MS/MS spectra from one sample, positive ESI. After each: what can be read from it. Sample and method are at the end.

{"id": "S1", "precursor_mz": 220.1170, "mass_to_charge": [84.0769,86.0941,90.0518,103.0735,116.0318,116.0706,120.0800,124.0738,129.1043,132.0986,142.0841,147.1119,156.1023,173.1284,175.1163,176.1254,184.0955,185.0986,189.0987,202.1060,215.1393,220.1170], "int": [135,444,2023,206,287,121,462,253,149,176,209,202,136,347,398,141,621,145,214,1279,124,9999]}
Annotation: The ion is C9H18NO5+. A better scan would help confirm this. Observed at 1.7 min.

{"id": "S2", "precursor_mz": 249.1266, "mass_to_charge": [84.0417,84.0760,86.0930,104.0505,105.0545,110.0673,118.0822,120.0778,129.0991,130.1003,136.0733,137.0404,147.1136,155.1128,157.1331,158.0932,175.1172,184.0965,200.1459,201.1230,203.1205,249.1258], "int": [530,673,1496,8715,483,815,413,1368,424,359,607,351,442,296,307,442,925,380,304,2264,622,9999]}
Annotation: The ion is C10H21N2O3S+. A better scan would help confirm this. Observed at 1.7 min.

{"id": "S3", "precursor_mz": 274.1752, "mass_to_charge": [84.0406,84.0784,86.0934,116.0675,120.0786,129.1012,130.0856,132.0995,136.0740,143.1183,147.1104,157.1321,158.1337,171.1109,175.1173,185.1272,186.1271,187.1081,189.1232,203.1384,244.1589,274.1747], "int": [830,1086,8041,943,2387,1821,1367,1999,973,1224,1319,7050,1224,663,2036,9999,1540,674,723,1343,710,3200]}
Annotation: Likely formula C12H23N3O4 ([M+H]+, ion C12H24N3O4+). (p = 0.89). Observed at 1.7 min.
Assigned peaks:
- m/z 129.1012 C6H13N2O+ (loss of C6H11NO3)
- m/z 130.0856 C6H12NO2+ (loss of C6H12N2O2)
- m/z 136.0740 C8H10NO+ (loss of C4H14N2O3)
- m/z 157.1321 C8H17N2O+ (loss of C4H7NO3)
- m/z 171.1109 C8H15N2O2+ (loss of C4H9NO2)
- m/z 185.1272 C9H17N2O2+ (loss of C3H7NO2)
- m/z 189.1232 C8H17N2O3+ (loss of C4H7NO)
- m/z 203.1384 C9H19N2O3+ (loss of C3H5NO)
- m/z 274.1747 precursor

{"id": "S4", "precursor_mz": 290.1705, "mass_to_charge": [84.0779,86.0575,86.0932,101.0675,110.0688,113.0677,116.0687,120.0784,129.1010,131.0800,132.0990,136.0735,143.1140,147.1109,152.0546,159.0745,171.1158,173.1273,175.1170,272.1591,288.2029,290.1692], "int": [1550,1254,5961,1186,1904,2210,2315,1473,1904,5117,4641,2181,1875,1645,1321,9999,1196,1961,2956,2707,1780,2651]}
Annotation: Likely formula C12H23N3O5 ([M+H]+, ion C12H24N3O5+). Observed at 1.7 min.

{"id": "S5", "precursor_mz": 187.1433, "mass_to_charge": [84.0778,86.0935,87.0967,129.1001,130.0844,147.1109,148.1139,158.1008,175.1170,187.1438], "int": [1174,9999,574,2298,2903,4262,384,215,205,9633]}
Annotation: The ion is C9H19N2O2+. A better scan would help confirm this. Some main peaks are unassigned, so the spectrum may be mixed. Observed at 1.8 min.

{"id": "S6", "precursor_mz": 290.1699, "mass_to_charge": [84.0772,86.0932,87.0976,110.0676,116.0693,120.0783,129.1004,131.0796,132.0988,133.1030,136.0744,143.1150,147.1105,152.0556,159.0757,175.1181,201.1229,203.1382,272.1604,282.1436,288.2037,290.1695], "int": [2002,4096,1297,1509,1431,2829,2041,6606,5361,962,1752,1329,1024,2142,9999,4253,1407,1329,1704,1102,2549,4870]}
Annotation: The ion is C12H24N3O5+. A better scan would help confirm this. Observed at 1.8 min.

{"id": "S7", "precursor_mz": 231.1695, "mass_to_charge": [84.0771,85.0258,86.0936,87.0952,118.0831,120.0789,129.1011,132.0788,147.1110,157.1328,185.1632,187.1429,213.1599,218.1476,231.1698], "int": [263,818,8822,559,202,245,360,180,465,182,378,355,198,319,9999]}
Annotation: The ion is C11H23N2O3+. A better scan would help confirm this. Observed at 1.8 min.

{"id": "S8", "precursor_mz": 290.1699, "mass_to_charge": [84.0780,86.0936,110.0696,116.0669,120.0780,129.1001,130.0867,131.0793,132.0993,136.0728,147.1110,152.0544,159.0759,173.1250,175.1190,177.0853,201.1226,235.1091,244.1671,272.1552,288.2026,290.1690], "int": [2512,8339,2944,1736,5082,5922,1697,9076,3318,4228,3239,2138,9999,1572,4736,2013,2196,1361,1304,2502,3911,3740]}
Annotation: Likely formula C12H23N3O5 ([M+H]+, ion C12H24N3O5+). Observed at 1.8 min.

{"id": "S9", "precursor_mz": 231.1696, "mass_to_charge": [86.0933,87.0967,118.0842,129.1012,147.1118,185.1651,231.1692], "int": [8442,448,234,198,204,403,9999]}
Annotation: The ion is C11H23N2O3+. A better scan would help confirm this. Observed at 1.8 min.

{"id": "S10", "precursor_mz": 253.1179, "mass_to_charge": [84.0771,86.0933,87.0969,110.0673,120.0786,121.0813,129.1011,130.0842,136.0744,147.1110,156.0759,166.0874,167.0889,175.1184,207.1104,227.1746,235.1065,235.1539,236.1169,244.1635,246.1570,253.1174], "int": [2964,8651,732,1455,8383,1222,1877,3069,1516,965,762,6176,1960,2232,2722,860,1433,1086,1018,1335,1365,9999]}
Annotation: The ion is C12H17N2O4+. A better scan would help confirm this. Observed at 1.8 min.

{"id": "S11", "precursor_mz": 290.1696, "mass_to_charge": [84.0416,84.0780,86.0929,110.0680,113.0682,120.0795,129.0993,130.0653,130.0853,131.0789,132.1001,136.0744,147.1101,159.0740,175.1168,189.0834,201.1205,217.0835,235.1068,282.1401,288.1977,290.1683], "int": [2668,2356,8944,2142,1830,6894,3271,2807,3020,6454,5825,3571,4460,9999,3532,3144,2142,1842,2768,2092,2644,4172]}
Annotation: The ion is C12H24N3O5+. A better scan would help confirm this. Observed at 1.8 min.

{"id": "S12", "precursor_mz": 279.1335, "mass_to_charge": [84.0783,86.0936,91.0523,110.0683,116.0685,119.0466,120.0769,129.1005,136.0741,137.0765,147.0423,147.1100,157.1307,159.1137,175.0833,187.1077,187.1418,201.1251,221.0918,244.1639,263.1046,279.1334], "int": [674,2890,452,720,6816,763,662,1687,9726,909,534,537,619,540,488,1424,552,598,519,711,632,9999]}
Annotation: Likely formula C14H18N2O4 ([M+H]+, ion C14H19N2O4+). Likely class: Carboxylic acids and derivatives. A better scan would help confirm this. (p = 0.87). Observed at 1.8 min.
Assigned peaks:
- m/z 129.1005 C6H13N2O+ (loss of C8H6O3)
- m/z 136.0741 C8H10NO+ (loss of C6H9NO3)
- m/z 147.0423 C9H7O2+ (loss of C5H12N2O2)
- m/z 187.1077 C8H15N2O3+ (loss of C6H4O)
- m/z 221.0918 C11H13N2O3+ (loss of C3H6O)
- m/z 279.1334 precursor

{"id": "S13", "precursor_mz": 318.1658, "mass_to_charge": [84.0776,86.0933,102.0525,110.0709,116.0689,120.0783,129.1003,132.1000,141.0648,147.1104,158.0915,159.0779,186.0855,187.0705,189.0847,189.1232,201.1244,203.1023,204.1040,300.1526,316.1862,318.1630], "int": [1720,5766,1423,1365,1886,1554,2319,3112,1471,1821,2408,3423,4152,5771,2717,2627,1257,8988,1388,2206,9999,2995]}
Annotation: Likely formula C13H23N3O6 ([M+H]+, ion C13H24N3O6+). (p = 0.97). Observed at 1.8 min.
Assigned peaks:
- m/z 110.0709 C5H8N3+
- m/z 116.0689 C5H10NO2+
- m/z 141.0648 C6H9N2O2+ (loss of C7H15NO4)
- m/z 158.0915 C6H12N3O2+ (loss of C7H12O4)
- m/z 159.0779 C9H9N3+•
- m/z 186.0855 C7H12N3O3+ (loss of C6H12O3)
- m/z 187.0705 C7H11N2O4+ (loss of C6H13NO2)
- m/z 189.0847 C7H13N2O4+ (loss of C6H11NO2)
- m/z 189.1232 C8H17N2O3+ (loss of C5H7NO3)
- m/z 201.1244 C12H15N3+•
- m/z 203.1023 C8H15N2O4+ (loss of C5H9NO2)
- m/z 300.1526 C13H22N3O5+ (loss of H2O)
- m/z 318.1630 precursor

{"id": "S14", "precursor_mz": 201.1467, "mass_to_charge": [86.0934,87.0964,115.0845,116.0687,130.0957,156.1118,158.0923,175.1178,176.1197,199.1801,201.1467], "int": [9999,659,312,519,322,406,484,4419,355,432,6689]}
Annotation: Best ion formula, uncertain: C11H21O3+. May be an in-source fragment. Some main peaks are unassigned, so the spectrum may be mixed. Observed at 1.8 min.

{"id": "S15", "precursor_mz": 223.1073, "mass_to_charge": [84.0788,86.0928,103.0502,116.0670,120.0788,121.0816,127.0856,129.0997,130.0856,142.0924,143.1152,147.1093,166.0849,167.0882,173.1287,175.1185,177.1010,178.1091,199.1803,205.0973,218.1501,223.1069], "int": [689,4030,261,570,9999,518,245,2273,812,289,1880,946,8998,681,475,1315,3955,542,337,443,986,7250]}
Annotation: The ion is C11H15N2O3+. A better scan would help confirm this. Observed at 1.8 min.

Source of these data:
Organism: Mus musculus
Instrument: maXis
Preparation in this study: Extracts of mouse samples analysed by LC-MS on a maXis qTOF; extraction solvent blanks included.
Model: MUP-uPA
Genotype: Iga knockout
Title: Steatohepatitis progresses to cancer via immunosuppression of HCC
